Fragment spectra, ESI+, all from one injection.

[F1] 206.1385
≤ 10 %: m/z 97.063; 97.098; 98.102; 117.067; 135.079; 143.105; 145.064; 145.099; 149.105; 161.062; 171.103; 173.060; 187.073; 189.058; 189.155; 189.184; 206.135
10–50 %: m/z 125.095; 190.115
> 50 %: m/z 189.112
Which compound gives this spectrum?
[M+NH4]+ of C9H16O4, probably Azelaic acid, O=C(O)CCCCCCCC(=O)O. Likely class: Fatty Acyls. Elutes at 3.2 min.
Structure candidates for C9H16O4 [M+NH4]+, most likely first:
- Azelaic acid, O=C(O)CCCCCCCC(=O)O, p=82%
- something else, p=18%
Annotated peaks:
- 189.112: C9H17O4+ (loss of NH3)
- 171.103: C9H15O3+ (loss of H2O + NH3)
- 135.079: C9H11O+ (loss of H9NO3)
- 125.095: C8H13O+ (loss of CH7NO3)
- 97.063: C6H9O+

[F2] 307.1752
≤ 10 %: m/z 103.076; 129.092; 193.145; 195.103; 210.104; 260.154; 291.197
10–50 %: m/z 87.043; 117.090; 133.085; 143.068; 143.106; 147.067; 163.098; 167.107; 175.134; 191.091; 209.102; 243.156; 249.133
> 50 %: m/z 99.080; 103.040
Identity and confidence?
Ion C14H27O7+, likely [M+H]+ of C14H26O7; structure open. Elutes at 3.3 min.
Annotated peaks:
- 249.133: C11H21O6+ (loss of C3H6O)
- 209.102: C8H17O6+ (loss of C6H10O)
- 195.103: C11H15O3+
- 191.091: C8H15O5+
- 175.134: C9H19O3+
- 167.107: C10H15O2+
- 143.106: C8H15O2+
- 133.085: C6H13O3+
- 117.090: C6H13O2+
- 103.076: C5H11O2+
- 103.040: C4H7O3+
- 99.080: C6H11O+
- 87.043: C4H7O2+

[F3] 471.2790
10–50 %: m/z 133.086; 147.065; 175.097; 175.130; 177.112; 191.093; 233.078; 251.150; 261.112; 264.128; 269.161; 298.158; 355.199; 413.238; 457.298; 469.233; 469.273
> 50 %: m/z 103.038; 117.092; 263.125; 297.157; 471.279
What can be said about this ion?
Ion formula probably C21H43O11+. Elutes at 3.3 min.

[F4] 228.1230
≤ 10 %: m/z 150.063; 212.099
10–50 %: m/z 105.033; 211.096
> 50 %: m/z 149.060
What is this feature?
[M+NH4]+ of C11H14O4, probably 2-(2-Hydroxyethoxy)ethyl benzoate, O=C(OCCOCCO)c1ccccc1. Likely class: Benzene and substituted derivatives. Elutes at 3.4 min.
Structure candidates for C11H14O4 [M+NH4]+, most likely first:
- 2-(2-Hydroxyethoxy)ethyl benzoate, O=C(OCCOCCO)c1ccccc1, p=81%
- something else, p=19%
Annotated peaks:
- 211.096: C11H15O4+ (loss of NH3)
- 149.060: C9H9O2+ (piece *CCOC(=O)c1ccccc1)
- 105.033: C7H5O+ benzoyl

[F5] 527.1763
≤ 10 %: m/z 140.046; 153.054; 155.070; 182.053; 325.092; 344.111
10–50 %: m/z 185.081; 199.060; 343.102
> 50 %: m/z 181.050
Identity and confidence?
Tentatively COc1cc(C(=O)OCC2OC(Oc3cc(OC)c(OC)c(OC)c3)C(O)C(O)C2O)cc(OC)c1O or a related isomer (C24H30O13, [M+H]+). Likely class: Tannins. Elutes at 3.4 min.
Structure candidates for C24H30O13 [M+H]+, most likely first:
- COc1cc(C(=O)OCC2OC(Oc3cc(OC)c(OC)c(OC)c3)C(O)C(O)C2O)cc(OC)c1O, p=12%
- COc1cc(OC)c(OC2OC(COC(=O)c3cc(OC)c(O)c(OC)c3)C(O)C(O)C2O)c(OC)c1 (in silico), p=4%
- something else, p=84%
Annotated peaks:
- 343.102: C15H19O9+
- 325.092: C15H17O8+
- 199.060: C9H11O5+
- 185.081: C9H13O4+
- 181.050: C9H9O4+

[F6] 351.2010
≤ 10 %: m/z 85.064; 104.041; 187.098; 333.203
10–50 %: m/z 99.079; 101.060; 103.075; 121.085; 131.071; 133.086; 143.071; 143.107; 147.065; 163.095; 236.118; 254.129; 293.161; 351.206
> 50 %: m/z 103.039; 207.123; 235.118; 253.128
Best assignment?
Formula candidates: C16H31O8+, score 0.70. Top candidate: [M+H]+ of C16H30O8. Assuming C16H31O8+: peaks explained: 293.161 C13H25O7+, 253.128 C10H21O7+, 235.118 C10H19O6+, 207.123 C9H19O5+, 187.098 C9H15O4+, 163.095 C7H15O4+, 147.065 C6H11O4+, 143.107 C8H15O2+, 143.071 C7H11O3+, 133.086 C6H13O3+, 131.071 C6H11O3+, 121.085 C5H13O3+, 103.075 C5H11O2+, 103.039 C4H7O3+, 101.060 C5H9O2+, 99.079 C6H11O+, 85.064 C5H9O+. Elutes at 3.5 min.

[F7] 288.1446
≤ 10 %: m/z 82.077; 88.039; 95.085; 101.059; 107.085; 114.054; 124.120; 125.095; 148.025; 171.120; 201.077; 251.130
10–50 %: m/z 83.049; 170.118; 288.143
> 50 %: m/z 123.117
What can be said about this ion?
Ion formula probably C13H22NO6+. Elutes at 3.5 min.
Annotated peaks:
- 288.143: C13H22NO6+ (precursor)
- 170.118: C9H16NO2+
- 148.025: C4H6NO5+
- 125.095: C8H13O+
- 123.117: C9H15+
- 83.049: C5H7O+

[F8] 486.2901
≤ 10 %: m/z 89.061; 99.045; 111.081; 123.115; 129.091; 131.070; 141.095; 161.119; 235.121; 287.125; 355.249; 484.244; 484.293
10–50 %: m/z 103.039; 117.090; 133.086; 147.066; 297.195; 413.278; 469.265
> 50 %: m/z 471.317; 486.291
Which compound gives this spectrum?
Ion formula C21H44NO11+; adduct and structure open. A better scan would help confirm this. Elutes at 3.5 min.

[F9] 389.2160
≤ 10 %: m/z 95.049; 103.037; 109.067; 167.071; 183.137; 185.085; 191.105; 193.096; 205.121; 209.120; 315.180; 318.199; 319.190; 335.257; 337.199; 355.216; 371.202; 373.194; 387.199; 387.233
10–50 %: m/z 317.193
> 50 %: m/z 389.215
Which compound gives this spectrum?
Ion formula probably C17H34NaO8+. This ion alone may not settle the call. Elutes at 3.5 min.
Annotated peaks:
- 389.215: C17H34NaO8+ (precursor)
- 167.071: C9H11O3+

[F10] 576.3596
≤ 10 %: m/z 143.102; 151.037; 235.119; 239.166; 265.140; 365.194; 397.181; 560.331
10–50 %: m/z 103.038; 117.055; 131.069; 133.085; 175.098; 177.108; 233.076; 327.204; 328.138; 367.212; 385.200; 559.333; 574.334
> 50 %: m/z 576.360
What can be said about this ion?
Losses from the precursor: NH3 to 559.333. Small ions: 117.055 C5H9O3+, 103.038 C4H7O3+. Elutes at 3.5 min.

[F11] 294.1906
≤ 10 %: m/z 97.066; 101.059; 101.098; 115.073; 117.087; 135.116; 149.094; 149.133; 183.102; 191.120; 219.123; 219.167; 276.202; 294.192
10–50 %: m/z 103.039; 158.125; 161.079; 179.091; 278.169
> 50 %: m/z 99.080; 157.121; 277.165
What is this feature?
Ion C13H28NO6+, likely [M+NH4]+ of C13H24O6; structure open. Elutes at 3.6 min.
Annotated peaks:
- 294.192: C13H28NO6+ (precursor)
- 277.165: C13H25O6+ (loss of NH3)
- 219.123: C10H19O5+ (loss of C3H9NO)
- 179.091: C7H15O5+
- 149.133: C11H17+
- 103.039: C4H7O3+
- 99.080: C6H11O+

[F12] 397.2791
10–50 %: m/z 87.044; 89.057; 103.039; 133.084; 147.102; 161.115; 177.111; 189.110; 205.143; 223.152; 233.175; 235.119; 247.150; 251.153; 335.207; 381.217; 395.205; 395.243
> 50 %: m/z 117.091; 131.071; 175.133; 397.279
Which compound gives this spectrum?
Ion formula probably C19H41O8+. Elutes at 3.6 min.
Structure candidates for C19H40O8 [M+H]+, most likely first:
- COCCOCCCOC(C)COCCOCC(C)OCCOCCOC, p=29%
- CCC(CO)(CO)COCOCC(CC)(CO)COCC(CC)(CO)CO, p=6%
- COCC(O)COC(C)COC(C)COC(C)COC(C)COC(C)CO, p=3%
- something else, p=62%
Annotated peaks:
- 397.279: C19H41O8+ (precursor)
- 335.207: C16H31O7+ (loss of C3H10O)
- 233.175: C12H25O4+
- 205.143: C10H21O4+
- 177.111: C8H17O4+
- 175.133: C9H19O3+
- 147.102: C7H15O3+
- 131.071: C6H11O3+
- 117.091: C6H13O2+
- 103.039: C4H7O3+
- 87.044: C4H7O2+

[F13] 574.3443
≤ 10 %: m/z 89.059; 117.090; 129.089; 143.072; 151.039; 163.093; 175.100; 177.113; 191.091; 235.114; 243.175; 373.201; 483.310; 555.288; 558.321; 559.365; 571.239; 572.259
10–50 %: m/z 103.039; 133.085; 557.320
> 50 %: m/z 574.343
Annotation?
Losses from the precursor: NH3 to 557.320. Small ions: 103.039 C4H7O3+, 89.059 C4H9O2+. Formula candidates: C31H48N3O7+, score 0.11. Elutes at 3.6 min.

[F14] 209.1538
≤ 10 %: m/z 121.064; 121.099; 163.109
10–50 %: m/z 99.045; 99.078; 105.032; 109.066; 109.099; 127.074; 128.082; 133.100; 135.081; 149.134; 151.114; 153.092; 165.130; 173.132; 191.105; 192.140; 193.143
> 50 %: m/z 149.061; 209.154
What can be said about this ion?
Ion formula probably C13H21O2+. Elutes at 3.6 min.

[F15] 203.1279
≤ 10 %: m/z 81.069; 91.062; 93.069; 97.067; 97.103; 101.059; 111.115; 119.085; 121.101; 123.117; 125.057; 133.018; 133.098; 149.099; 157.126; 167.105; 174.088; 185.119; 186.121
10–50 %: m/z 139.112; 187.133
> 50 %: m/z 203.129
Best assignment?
Ion C10H19O4+, likely [M+H]+ of C10H18O4; structure open. Elutes at 3.7 min.

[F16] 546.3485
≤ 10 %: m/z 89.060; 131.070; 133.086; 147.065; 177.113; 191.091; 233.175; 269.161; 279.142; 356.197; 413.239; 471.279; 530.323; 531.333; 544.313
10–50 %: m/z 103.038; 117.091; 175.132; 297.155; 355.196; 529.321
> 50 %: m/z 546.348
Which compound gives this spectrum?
Losses from the precursor: NH3 to 529.321. Formula candidates: C24H52NO12+, score 0.67. Top candidate: [M+NH4]+ of C24H48O12. Assuming C24H52NO12+: fragments: 529.321 C24H49O12+, 471.279 C21H43O11+, 413.239 C18H37O10+, 355.196 C15H31O9+, 297.155 C12H25O8+, 279.142 C12H23O7+, 233.175 C12H25O4+, 191.091 C8H15O5+, 177.113 C8H17O4+, 175.132 C9H19O3+, 147.065 C6H11O4+, 133.086 C6H13O3+, 131.070 C6H11O3+, 117.091 C6H13O2+, 103.038 C4H7O3+, 89.060 C4H9O2+. Elutes at 3.7 min.

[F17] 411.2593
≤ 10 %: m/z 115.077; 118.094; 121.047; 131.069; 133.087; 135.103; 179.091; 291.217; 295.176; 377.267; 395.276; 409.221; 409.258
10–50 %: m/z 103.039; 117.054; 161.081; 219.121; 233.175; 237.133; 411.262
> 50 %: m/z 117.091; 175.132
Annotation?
Ion formula probably C19H39O9+. Elutes at 3.7 min.
Annotated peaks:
- 411.262: C19H39O9+ (precursor)
- 295.176: C13H27O7+
- 291.217: C15H31O5+
- 237.133: C10H21O6+
- 233.175: C12H25O4+
- 219.121: C10H19O5+
- 179.091: C7H15O5+
- 175.132: C9H19O3+
- 161.081: C7H13O4+
- 135.103: C6H15O3+
- 133.087: C6H13O3+
- 131.069: C6H11O3+
- 117.091: C6H13O2+
- 117.054: C5H9O3+
- 103.039: C4H7O3+

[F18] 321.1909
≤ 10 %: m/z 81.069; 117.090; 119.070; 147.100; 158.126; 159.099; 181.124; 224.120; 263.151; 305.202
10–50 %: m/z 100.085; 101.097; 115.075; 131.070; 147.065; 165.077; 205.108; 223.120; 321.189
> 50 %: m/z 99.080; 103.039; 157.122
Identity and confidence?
Ion formula probably C15H29O7+. Elutes at 3.7 min.
Annotated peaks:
- 321.189: C15H29O7+ (precursor)
- 205.108: C9H17O5+
- 157.122: C9H17O2+
- 147.065: C6H11O4+
- 131.070: C6H11O3+
- 119.070: C5H11O3+
- 117.090: C6H13O2+
- 115.075: C6H11O2+
- 103.039: C4H7O3+
- 101.097: C6H13O+
- 99.080: C6H11O+
- 81.069: C6H9+

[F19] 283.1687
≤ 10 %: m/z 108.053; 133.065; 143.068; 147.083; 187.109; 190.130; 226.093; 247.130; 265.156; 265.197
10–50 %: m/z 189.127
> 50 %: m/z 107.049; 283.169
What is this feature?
Ion C19H23O2+, likely [M+H]+ of C19H22O2; structure open. A better scan would help confirm this. Elutes at 3.8 min.
Annotated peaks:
- 283.169: C19H23O2+ (precursor)
- 189.127: C13H17O+ (loss of C6H6O)
- 133.065: C9H9O+
- 107.049: C7H7O+

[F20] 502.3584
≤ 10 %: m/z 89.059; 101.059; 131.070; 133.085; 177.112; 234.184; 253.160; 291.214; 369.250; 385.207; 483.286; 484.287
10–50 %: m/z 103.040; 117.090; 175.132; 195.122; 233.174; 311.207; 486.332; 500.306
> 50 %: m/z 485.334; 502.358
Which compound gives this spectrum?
Losses from the precursor: NH3 to 485.334. Small ions: 103.040 C4H7O3+, 89.059 C4H9O2+. Elutes at 3.8 min.

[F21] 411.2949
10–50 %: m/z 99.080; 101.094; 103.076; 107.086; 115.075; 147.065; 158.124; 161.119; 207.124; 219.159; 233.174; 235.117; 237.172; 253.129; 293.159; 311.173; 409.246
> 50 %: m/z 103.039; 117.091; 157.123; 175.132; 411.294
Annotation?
Ion C20H43O8+, likely [M+H]+ of C20H42O8; structure open. Elutes at 3.9 min.
Annotated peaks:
- 411.294: C20H43O8+ (precursor)
- 253.129: C10H21O7+
- 233.174: C12H25O4+
- 219.159: C11H23O4+
- 175.132: C9H19O3+
- 157.123: C9H17O2+
- 147.065: C6H11O4+
- 117.091: C6H13O2+
- 115.075: C6H11O2+
- 107.086: C8H11+
- 103.076: C5H11O2+
- 103.039: C4H7O3+
- 99.080: C6H11O+

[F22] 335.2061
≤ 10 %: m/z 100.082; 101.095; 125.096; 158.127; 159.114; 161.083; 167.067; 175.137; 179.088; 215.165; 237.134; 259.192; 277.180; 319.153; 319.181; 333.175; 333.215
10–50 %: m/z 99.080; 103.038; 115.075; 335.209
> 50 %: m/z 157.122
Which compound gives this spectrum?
Ion C16H31O7+, likely [M+H]+ of C16H30O7; structure open. Elutes at 4.1 min.
Annotated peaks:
- 335.209: C16H31O7+ (precursor)
- 237.134: C10H21O6+ (loss of C6H10O)
- 215.165: C12H23O3+
- 157.122: C9H17O2+
- 115.075: C6H11O2+
- 103.038: C4H7O3+
- 101.095: C6H13O+
- 99.080: C6H11O+

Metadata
MS platform: maXis
Run type: blank
Title: Skin psoriasis molecular cartography study - full data - Subject 1-22
Keywords: Skin, Psoriasis
Repository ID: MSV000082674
